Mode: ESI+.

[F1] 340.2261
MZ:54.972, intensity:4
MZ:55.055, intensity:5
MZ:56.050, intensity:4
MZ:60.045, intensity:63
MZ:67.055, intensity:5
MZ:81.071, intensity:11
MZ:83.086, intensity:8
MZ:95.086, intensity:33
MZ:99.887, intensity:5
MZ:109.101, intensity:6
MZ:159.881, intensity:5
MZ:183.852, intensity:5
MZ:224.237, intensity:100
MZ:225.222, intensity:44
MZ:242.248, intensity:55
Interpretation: Composition C15H35NO5P+; not identified further. RT 3358 s.

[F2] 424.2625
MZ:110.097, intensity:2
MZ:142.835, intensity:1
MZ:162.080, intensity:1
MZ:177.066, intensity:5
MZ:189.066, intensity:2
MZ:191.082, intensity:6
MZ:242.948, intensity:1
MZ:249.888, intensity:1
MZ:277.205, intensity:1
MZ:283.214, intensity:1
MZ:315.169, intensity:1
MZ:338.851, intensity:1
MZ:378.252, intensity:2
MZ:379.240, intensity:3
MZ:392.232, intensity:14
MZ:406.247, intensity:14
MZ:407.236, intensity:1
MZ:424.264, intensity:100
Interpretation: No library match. Formula: undetermined. Precursor loses NH3 to 407.236. Small ions: 110.097 C7H12N+. RT 3402 s.

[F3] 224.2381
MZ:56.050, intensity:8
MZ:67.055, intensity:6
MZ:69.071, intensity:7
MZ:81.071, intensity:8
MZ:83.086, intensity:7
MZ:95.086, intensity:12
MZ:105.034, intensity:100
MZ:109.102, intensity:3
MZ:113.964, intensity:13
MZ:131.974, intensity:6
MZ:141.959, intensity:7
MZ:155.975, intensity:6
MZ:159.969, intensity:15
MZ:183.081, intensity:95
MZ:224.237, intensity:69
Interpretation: Tentative composition C15H30N+. Some main peaks are unassigned, so the spectrum may be mixed. RT 3347 s.

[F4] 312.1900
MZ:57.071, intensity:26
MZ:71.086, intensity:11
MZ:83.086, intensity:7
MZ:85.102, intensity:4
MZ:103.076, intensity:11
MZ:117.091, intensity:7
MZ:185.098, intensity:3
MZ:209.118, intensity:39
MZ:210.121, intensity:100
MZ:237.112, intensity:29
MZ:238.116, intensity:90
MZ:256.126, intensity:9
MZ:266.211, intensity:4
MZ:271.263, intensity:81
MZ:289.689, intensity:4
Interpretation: Tentative composition C17H27O5+. The selected precursor is its M+1 isotope peak. RT 3430 s.

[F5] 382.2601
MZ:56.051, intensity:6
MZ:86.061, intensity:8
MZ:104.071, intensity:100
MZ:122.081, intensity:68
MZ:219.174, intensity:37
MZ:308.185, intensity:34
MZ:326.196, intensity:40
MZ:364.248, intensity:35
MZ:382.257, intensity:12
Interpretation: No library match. Formula: undetermined. Small ions: 122.081 C4H12NO3+, 104.071 C4H10NO2+, 86.061 C4H8NO+. RT 3341 s.

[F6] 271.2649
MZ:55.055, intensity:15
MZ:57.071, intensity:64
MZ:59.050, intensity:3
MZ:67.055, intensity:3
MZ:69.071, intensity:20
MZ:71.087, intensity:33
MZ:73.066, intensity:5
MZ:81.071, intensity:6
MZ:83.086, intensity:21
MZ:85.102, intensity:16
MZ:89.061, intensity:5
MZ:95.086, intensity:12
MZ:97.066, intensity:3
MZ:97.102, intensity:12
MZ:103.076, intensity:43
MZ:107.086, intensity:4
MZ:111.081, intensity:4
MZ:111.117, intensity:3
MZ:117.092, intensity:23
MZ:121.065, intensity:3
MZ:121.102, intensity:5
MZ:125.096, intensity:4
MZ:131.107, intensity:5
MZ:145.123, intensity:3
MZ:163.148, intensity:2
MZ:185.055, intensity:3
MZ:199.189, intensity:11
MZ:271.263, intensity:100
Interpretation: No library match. Formula: undetermined. Small ions: 145.123 C8H17O2+, 131.107 C7H15O2+, 117.092 C6H13O2+, 111.117 C8H15+, 103.076 C5H11O2+, 97.102 C7H13+, 89.061 C4H9O2+, 85.102 C6H13+, 83.086 C6H11+, 73.066 C4H9O+. RT 3486 s.

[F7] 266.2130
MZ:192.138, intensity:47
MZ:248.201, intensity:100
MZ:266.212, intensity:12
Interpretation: Composition C16H28NO2+; not identified further. A better scan would help confirm this. RT 3387 s.

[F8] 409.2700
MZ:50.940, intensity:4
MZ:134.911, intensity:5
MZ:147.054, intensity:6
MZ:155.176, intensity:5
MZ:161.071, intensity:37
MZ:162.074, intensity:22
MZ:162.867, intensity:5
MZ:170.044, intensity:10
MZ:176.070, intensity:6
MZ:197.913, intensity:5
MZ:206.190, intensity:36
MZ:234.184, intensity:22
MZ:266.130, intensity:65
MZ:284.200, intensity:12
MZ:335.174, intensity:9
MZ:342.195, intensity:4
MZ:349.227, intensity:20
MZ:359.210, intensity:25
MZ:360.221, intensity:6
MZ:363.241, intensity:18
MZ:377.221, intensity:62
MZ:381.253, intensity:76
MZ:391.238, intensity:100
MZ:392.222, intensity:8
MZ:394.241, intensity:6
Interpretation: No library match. Formula: undetermined. Precursor loses C8H13NO5 to 206.190. Small ions: 161.071 C9H9N2O+. RT 3509 s.

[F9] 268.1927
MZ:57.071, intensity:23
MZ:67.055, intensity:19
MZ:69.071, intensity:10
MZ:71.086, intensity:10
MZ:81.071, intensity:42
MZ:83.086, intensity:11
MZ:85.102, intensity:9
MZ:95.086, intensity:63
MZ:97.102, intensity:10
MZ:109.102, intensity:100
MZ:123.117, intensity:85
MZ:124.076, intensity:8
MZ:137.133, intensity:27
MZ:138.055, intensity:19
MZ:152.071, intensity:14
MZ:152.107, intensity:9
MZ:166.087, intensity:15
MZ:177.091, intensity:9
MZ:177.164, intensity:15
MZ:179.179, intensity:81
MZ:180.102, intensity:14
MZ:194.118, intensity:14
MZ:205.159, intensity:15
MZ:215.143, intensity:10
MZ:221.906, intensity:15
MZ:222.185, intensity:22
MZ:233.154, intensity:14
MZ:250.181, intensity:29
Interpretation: Tentative composition C15H26NO3+. RT 3414 s.
Fragment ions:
57.071 C4H9+
67.055 C5H7+
69.071 C5H9+
71.086 C5H11+
81.071 C6H9+
83.086 C6H11+
85.102 C6H13+
95.086 C7H11+
97.102 C7H13+
109.102 C8H13+
123.117 C9H15+
124.076 C7H10NO+
137.133 C10H17+
138.055 C7H8NO2+
152.071 C8H10NO2+
152.107 C9H14NO+
166.087 C9H12NO2+
177.164 C13H21+ loss of C2H5NO3
180.102 C10H14NO2+ loss of C5H12O
194.118 C11H16NO2+ loss of C4H10O
205.159 C14H21O+ loss of CH5NO2
233.154 C15H21O2+ loss of H2O + NH3
250.181 C15H24NO2+ loss of H2O

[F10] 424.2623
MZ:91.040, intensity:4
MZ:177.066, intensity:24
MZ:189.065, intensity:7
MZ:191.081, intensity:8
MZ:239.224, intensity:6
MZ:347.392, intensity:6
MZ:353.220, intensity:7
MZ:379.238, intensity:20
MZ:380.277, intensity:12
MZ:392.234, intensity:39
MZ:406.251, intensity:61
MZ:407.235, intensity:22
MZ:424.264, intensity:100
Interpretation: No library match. Formula: undetermined. Precursor loses NH3 to 407.235, H2O to 406.251. Small ions: 91.040 C3H7O3+. RT 3500 s.

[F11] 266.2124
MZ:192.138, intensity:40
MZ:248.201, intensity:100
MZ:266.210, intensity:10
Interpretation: Composition C16H28NO2+; not identified further. A better scan would help confirm this. RT 3356 s.

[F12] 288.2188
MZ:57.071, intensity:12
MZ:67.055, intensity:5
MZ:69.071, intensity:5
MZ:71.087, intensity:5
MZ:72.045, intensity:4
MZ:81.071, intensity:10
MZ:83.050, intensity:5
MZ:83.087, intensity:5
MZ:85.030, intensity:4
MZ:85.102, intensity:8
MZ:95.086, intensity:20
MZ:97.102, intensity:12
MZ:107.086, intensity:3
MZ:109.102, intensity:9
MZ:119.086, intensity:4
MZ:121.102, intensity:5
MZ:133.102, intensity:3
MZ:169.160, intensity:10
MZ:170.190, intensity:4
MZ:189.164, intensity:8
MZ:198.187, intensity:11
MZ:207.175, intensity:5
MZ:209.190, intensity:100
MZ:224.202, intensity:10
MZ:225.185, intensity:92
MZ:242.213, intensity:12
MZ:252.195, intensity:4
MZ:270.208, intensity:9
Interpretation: Composition C15H30NO4+; not identified further. RT 3444 s.

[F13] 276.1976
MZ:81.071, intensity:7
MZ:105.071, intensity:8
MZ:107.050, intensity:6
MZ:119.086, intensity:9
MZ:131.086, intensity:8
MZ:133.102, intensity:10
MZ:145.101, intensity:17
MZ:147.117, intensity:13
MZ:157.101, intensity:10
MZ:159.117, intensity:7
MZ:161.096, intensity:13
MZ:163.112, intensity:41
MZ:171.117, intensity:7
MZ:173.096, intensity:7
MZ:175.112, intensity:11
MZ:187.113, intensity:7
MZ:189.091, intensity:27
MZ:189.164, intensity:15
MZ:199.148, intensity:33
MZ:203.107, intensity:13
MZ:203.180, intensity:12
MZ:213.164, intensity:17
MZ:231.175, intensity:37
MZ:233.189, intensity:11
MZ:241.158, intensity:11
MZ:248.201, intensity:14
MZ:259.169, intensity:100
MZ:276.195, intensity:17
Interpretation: Tentative composition C17H26NO2+. Possibly formed in the source. RT 3414 s.

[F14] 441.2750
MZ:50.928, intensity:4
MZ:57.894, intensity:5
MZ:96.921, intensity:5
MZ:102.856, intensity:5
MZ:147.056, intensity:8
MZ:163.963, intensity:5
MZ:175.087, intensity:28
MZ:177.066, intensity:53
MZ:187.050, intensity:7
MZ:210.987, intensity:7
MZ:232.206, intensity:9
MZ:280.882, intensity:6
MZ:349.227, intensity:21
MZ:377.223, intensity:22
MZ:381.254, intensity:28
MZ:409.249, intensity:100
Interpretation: Tentative composition C26H37N2O4+. RT 3336 s.

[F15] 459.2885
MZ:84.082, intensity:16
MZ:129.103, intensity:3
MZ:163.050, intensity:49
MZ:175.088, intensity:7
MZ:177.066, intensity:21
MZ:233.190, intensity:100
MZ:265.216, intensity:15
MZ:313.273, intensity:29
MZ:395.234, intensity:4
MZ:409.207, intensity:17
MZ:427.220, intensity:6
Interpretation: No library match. Formula: undetermined. Small ions: 84.082 C5H10N+. RT 3510 s.

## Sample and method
Species: Streptomyces coelicolor
Acquired on: Diones UltiMate 3000
Preparation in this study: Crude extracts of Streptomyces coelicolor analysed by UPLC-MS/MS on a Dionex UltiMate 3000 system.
Data set: Streptomyces data August 2019
